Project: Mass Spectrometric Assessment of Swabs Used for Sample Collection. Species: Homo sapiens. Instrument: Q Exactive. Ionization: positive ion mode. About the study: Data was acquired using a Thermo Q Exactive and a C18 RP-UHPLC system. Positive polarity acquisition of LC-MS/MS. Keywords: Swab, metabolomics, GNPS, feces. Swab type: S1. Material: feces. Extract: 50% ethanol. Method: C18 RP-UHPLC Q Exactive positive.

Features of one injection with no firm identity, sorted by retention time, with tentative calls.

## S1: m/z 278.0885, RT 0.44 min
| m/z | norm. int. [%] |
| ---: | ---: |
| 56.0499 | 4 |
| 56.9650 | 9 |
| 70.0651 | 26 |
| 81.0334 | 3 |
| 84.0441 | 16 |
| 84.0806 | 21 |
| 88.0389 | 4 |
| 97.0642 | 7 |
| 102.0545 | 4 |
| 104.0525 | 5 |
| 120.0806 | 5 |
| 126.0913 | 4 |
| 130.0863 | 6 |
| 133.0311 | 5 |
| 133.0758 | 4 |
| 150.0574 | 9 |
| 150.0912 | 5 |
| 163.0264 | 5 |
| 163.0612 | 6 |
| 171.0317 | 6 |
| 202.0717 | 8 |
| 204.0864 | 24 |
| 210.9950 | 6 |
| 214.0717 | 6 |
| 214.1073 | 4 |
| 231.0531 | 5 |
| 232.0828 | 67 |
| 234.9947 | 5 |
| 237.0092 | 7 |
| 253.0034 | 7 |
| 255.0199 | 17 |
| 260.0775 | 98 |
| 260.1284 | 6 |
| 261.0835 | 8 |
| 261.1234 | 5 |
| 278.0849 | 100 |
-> Mass differences fit H2O to 260.0775, CH2O2 to 232.0828. Small ions: 130.0863 C6H12NO2+, 84.0806 C5H10N+, 84.0441 C4H6NO+, 70.0651 C4H8N+.

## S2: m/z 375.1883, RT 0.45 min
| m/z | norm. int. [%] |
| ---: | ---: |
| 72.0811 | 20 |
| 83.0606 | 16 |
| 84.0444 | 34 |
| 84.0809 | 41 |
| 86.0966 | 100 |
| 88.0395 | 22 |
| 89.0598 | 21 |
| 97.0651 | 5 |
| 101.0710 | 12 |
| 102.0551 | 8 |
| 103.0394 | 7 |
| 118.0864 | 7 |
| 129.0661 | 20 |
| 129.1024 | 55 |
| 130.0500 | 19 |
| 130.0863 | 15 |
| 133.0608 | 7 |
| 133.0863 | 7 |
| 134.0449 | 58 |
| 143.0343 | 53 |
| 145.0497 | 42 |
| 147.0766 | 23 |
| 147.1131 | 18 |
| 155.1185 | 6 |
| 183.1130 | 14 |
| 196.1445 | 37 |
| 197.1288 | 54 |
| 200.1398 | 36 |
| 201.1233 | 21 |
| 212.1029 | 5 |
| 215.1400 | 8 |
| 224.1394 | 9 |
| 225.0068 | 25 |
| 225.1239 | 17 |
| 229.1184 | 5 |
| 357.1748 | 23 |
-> Ion C15H27N4O7+, likely [M+H]+ of C15H26N4O7; structure open. A better scan would help confirm this. Confidence 0.77.
Fragment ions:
- 229.1184: C10H17N2O4+ (loss of C5H10N2O3)
- 225.1239: C11H17N2O3+ (loss of C4H10N2O4)
- 224.1394: C11H18N3O2+ (loss of C4H9NO5)
- 215.1400: C10H19N2O3+ (loss of C5H8N2O4)
- 212.1029: C9H14N3O3+ (loss of C6H13NO4)
- 201.1233: C9H17N2O3+ (loss of C6H10N2O4)
- 200.1398: C9H18N3O2+ (loss of C6H9NO5)
- 197.1288: C10H17N2O2+ (loss of C5H10N2O5)
- 196.1445: C10H18N3O+ (loss of C5H9NO6)
- 183.1130: C9H15N2O2+ (loss of C6H12N2O5)
- 155.1185: C8H15N2O+
- 147.1131: C6H15N2O2+
- 147.0766: C5H11N2O3+
- 145.0497: C6H9O4+
- 143.0343: C6H7O4+
- 134.0449: C4H8NO4+
- 133.0608: C4H9N2O3+
- 130.0863: C6H12NO2+
- 130.0500: C5H8NO3+
- 129.1024: C6H13N2O+
- 129.0661: C5H9N2O2+
- 118.0864: C5H12NO2+
- 103.0394: C4H7O3+
- 102.0551: C4H8NO2+
- 101.0710: C4H9N2O+
- 97.0651: C6H9O+
- 89.0598: C4H9O2+
- 88.0395: C3H6NO2+
- 86.0966: C5H12N+
- 84.0809: C5H10N+
- 84.0444: C4H6NO+
- 83.0606: C4H7N2+
- 72.0811: C4H10N+

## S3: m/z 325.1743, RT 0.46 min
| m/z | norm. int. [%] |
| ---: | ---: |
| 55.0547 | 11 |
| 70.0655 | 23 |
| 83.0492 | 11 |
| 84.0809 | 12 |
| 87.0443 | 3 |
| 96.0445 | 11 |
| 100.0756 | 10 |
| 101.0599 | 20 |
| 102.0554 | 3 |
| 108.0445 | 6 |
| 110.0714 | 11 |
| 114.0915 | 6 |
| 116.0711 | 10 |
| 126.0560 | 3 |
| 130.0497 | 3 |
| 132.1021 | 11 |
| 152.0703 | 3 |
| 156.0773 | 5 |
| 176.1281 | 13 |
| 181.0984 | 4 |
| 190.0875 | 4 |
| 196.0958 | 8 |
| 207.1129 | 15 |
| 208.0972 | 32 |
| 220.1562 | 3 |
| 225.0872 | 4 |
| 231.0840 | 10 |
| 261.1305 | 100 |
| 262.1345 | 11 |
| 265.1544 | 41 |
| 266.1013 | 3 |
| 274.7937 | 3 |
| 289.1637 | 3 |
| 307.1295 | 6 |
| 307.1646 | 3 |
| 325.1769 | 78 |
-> Mass differences fit C2H4O2 to 265.1544. Small ions: 132.1021 C6H14NO2+, 116.0711 C5H10NO2+, 114.0915 C6H12NO+, 110.0714 C5H8N3+, 108.0445 C6H6NO+, 101.0599 C5H9O2+, 100.0756 C5H10NO+, 96.0445 C5H6NO+, 84.0809 C5H10N+, 83.0492 C5H7O+, 70.0655 C4H8N+, 55.0547 C4H7+.

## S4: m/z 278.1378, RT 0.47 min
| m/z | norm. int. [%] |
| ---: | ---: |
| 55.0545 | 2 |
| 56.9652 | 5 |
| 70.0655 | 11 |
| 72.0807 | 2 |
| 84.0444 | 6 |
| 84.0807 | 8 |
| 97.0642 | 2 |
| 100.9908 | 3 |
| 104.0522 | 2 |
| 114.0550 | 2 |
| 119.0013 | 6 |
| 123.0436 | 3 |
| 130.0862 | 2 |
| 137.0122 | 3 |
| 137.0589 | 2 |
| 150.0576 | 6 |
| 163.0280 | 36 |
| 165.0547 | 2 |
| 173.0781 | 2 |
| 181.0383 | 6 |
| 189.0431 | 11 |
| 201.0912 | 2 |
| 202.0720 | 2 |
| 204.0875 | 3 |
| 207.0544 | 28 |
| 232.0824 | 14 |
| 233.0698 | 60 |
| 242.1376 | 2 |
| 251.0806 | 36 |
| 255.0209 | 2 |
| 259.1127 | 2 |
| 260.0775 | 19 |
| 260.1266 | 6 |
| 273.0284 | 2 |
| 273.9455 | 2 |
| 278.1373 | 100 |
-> Mass differences fit H2O to 260.1266. Small ions: 84.0807 C5H10N+, 84.0444 C4H6NO+, 70.0655 C4H8N+.

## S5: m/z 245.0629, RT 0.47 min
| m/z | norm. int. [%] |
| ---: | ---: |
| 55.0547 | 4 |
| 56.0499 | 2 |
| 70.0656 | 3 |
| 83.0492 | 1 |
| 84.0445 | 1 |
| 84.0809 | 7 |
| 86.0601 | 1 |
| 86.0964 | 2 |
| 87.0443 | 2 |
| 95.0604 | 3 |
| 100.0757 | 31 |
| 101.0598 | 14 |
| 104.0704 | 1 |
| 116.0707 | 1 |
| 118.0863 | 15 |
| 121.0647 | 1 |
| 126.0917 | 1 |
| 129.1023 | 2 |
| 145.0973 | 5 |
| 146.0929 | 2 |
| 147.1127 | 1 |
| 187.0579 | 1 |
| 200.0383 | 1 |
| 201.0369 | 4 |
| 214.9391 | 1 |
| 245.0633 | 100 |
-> Small ions: 101.0598 C5H9O2+, 95.0604 C5H7N2+, 87.0443 C4H7O2+, 55.0547 C4H7+.

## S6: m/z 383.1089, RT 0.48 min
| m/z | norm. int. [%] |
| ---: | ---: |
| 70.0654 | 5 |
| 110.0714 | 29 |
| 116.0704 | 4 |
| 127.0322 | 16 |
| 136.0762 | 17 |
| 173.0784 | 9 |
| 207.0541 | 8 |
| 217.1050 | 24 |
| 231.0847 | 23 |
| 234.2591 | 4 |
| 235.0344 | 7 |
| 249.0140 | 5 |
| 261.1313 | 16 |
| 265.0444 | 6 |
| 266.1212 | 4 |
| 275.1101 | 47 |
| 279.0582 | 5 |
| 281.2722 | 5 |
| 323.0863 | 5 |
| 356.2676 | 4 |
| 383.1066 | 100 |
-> Small ions: 136.0762 C8H10NO+, 116.0704 C5H10NO2+, 110.0714 C5H8N3+, 70.0654 C4H8N+.

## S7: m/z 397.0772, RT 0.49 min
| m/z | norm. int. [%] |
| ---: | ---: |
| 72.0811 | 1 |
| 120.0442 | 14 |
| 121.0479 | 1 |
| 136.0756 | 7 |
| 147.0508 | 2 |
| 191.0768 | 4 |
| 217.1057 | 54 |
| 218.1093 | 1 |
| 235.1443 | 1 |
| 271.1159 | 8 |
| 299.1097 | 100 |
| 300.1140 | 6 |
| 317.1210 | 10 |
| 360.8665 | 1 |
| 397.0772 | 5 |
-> Ion formula probably C12H22NaO11S+. Confidence 0.50.
Fragment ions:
- 397.0772: C12H22NaO11S+ precursor
- 317.1210: C12H22NaO8+ (loss of SO3)
- 299.1097: C12H20NaO7+ (loss of H2O4S)
- 271.1159: C11H20NaO6+ (loss of CH2O5S)
- 217.1057: C8H18NaO5+ (loss of C4H4O6S)
Possible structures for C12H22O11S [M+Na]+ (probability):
- O=C(O)CC(C(=O)OCCOCCOCCOCCO)S(=O)(=O)O (in silico), p=0.10
- none of these, p=0.90

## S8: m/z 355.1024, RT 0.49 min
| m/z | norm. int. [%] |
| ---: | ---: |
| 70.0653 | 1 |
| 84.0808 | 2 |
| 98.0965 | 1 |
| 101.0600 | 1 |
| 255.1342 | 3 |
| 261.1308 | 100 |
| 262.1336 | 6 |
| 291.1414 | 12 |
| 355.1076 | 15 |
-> Ion C11H24NaO9S+, likely [M+Na]+ of C11H24O9S; structure open. Confidence 0.82.
Fragment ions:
- 355.1076: C11H24NaO9S+ precursor
- 291.1414: C11H24NaO7+ (loss of O2S)
- 261.1308: C10H22NaO6+ (loss of CH2O3S)
Possible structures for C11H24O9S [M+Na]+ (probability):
- O=S(O)OCOCCOCCOCCOCCOCCO (in silico), p=0.14
- none of these, p=0.86
